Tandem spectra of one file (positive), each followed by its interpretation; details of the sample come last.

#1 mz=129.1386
56.0500 (2), 58.0656 (4, C3H8N+ (loss of C4H9N)), 70.0654 (4), 72.0811 (3), 84.0445 (100), 84.0809 (61, C5H10N+ (loss of C2H7N)), 100.0244 (2), 101.0251 (1), 105.0034 (2), 106.0043 (1), 107.0007 (1), 112.1122 (39, C7H14N+ (loss of NH3)), 113.1155 (1), 129.1387 (25, precursor)
-> Ion formula C7H17N2+; adduct and structure open. Possibly formed in the source. (p = 1.00). Elutes at 0.2 min.

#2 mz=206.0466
60.0812 (8, C3H10N+), 70.0655 (7, C4H8N+), 72.0812 (10, C4H10N+), 84.0445 (5, C4H6NO+), 84.0809 (17, C5H10N+), 86.0966 (23, C5H12N+), 102.0915 (8, C5H12NO+), 126.0891 (5, C5H13NNaO+ (loss of SO3)), 128.0706 (6), 130.0865 (10), 146.0815 (6), 146.9724 (53, C2H4NaO4S+ (loss of C3H9N)), 160.0970 (7), 206.0460 (100, precursor)
-> Best ion formula, uncertain: C5H13NNaO4S+. The call may need more than this one scan. (p = 0.67). Elutes at 0.3 min.
Candidates, with the chance of each: choline sulfate, C[N+](C)(C)CCOS(=O)(=O)[O-] as [M+Na]+, p=0.36; (2-hydroxy-2-sulfoethyl)-trimethylazanium, C[N+](C)(C)CC(O)S(=O)(=O)O as [M+Na]+, p=0.03; something else, p=0.61

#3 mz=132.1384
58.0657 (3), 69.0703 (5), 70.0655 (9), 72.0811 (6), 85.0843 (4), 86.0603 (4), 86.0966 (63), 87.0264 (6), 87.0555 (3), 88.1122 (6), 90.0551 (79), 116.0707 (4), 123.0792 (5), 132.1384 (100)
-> C7H18NO+; most likely C7H17NO as [M+H]+. No structure assigned. Elutes at 0.3 min.

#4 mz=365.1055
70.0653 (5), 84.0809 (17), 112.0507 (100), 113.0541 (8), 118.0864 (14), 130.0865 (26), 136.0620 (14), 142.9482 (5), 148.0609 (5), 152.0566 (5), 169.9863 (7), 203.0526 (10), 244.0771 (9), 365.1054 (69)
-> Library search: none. No confident formula. Precursor loses C6H10O5 to 203.0526. Low-mass fragments fit 130.0865 C6H12NO2+, 118.0864 C5H12NO2+, 84.0809 C5H10N+, 70.0653 C4H8N+. Elutes at 0.3 min.

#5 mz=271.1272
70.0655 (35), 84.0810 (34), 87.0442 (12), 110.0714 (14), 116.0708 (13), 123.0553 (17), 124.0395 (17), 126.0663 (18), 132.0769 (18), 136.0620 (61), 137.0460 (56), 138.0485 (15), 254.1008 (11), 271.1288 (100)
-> Best ion formula, uncertain: C12H19N2O5+. Another ion of the same compound would help confirm this. Elutes at 0.3 min.

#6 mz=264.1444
70.0655 (18, C4H8N+), 84.0809 (41, C5H10N+), 86.0966 (32, C5H12N+), 114.0664 (23), 122.0714 (100), 127.0867 (37), 144.0479 (26), 144.0655 (16, C6H10NO3+), 166.0728 (39), 182.0814 (18, C9H12NO3+ (loss of C2H10O3)), 200.1282 (84, C10H18NO3+ (loss of CH2O2 + H2O)), 218.1391 (37, C10H20NO4+ (loss of CH2O2)), 228.1232 (53, C11H18NO4+ (loss of 2 H2O)), 246.1340 (69, C11H20NO5+ (loss of H2O))
-> C11H22NO6+; most likely C11H21NO6 as [M+H]+. No structure assigned. (p = 0.90). Elutes at 0.4 min.
Candidates for C11H21NO6 [M+H]+, with the chance of each: CC(C)CC(NCC(=O)C(O)C(O)CO)C(=O)O, p=0.13; something else, p=0.87

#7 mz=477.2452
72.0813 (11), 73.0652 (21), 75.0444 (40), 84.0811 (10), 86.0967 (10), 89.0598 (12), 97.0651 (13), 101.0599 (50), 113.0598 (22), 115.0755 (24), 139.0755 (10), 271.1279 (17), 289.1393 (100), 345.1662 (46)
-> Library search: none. Formula candidates: C21H37N2O10+ (score 0.30, explains 97%). Low-mass fragments fit 115.0755 C6H11O2+, 113.0598 C6H9O2+, 101.0599 C5H9O2+, 97.0651 C6H9O+, 89.0598 C4H9O2+, 86.0967 C5H12N+, 84.0811 C5H10N+, 75.0444 C3H7O2+, 73.0652 C4H9O+, 72.0813 C4H10N+. Elutes at 0.4 min.

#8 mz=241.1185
70.0656 (95, C4H8N+), 72.0812 (21, C4H10N+), 84.0446 (40, C4H6NO+), 84.0810 (50, C5H10N+), 86.0966 (100, C5H12N+), 112.0371 (40), 127.0504 (65, C5H7N2O2+), 129.1022 (24, C6H13N2O+), 153.0531 (26), 175.1192 (24), 187.1441 (26), 197.1284 (36, C10H17N2O2+ (loss of CO2)), 210.0876 (36), 224.0901 (45)
-> Best ion formula, uncertain: C11H17N2O4+. (p = 0.70). Elutes at 0.5 min.
